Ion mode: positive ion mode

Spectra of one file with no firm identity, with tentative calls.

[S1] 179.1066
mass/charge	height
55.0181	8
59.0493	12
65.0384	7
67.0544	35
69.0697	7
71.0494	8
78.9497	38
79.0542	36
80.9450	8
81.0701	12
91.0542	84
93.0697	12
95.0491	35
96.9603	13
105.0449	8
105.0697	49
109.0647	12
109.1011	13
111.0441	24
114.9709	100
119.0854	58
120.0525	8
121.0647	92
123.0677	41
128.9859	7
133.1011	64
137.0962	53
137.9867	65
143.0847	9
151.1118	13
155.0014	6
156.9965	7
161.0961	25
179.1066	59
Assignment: Ion C11H15O2+, likely [M+H]+ of C11H14O2; structure open.
Fragment ions: 179.1066 C11H15O2+ (precursor); 161.0961 C11H13O+ (H2O lost); 151.1118 C10H15O+ (CO lost); 143.0847 C11H11+ (2 H2O lost); 137.0962 C9H13O+ (C2H2O lost); 133.1011 C10H13+ (CH2O2 lost); 121.0647 C8H9O+ (C3H6O lost); 119.0854 C9H11+ (C2H4O2 lost); 111.0441 C6H7O2+ (C5H8 lost); 109.1011 C8H13+ (C3H2O2 lost); 109.0647 C7H9O+ (C4H6O lost); 105.0697 C8H9+ (C3H6O2 lost); 95.0491 C6H7O+ (C5H8O lost); 93.0697 C7H9+ (C4H6O2 lost); 91.0542 C7H7+ (C4H8O2 lost); 81.0701 C6H9+ (C5H6O2 lost); 79.0542 C6H7+; 71.0494 C4H7O+; 69.0697 C5H9+; 67.0544 C5H7+; 65.0384 C5H5+; 59.0493 C3H7O+; 55.0181 C3H3O+

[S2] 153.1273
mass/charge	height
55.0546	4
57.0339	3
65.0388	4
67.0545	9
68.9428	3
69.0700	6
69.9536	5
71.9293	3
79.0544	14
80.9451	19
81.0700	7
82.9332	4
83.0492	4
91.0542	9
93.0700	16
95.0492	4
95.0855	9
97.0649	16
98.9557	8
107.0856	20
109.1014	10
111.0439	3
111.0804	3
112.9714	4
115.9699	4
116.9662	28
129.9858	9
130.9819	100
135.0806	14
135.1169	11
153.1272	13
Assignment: The ion is C10H17O+. Some main peaks are unassigned, so the spectrum may be mixed.

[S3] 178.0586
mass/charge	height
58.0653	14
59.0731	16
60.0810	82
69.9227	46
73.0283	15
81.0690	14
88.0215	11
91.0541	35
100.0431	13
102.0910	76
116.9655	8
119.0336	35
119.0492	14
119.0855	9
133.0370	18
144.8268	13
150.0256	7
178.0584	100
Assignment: Best ion formula, uncertain: C6H9N3NaO2+. The call may need more than this one scan. Some main peaks are unassigned, so the spectrum may be mixed.

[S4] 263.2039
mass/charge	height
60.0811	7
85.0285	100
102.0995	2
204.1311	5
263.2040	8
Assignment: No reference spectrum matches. Formula candidates: C14H31O2S+ (56% of fragment height). Fragments with one fitting formula: 60.0811 C3H10N+.

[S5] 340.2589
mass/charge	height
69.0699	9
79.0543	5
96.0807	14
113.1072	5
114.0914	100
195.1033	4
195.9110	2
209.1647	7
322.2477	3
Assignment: Tentatively O=C1CCCCCNC(=O)CCCCCNC(=O)CCCCCN1 (C18H33N3O3, [M+H]+).
Fragment ions: 209.1647 C12H21N2O+; 114.0914 C6H12NO+; 113.1072 C6H13N2+; 96.0807 C6H10N+; 79.0543 C6H7+; 69.0699 C5H9+
Ranked candidates: 0.69 O=C1CCCCCNC(=O)CCCCCNC(=O)CCCCCN1 as [M+H]+; 0.05 6-[6-(6-aminohexanoylamino)hexanoylamino]hexanoic acid, NCCCCCC(=O)NCCCCCC(=O)NCCCCCC(=O)O as [M+H-H2O]+; 0.26 not listed

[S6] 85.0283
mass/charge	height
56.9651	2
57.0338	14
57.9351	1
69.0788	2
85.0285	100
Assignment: Ion C4H5O2+, likely [M+H]+ of C4H4O2; structure open.
Fragment ions: 85.0285 C4H5O2+ (precursor); 57.0338 C3H5O+ (CO lost)
Ranked candidates for C4H4O2 [M+H]+: 0.27 2(5H)-Furanone, O=C1C=CCO1; 0.05 3-methylcyclopropane-1,2-dione, CC1C(=O)C1=O; 0.04 Penitricin D, C=C1C(=O)C1O; 0.64 not listed

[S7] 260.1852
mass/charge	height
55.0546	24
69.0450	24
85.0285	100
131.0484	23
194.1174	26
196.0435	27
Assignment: Best ion formula, uncertain: C13H26NO4+.
Fragment ions: 194.1174 C11H16NO2+ (C2H10O2 lost); 131.0484 C9H7O+; 85.0285 C4H5O2+; 55.0546 C4H7+
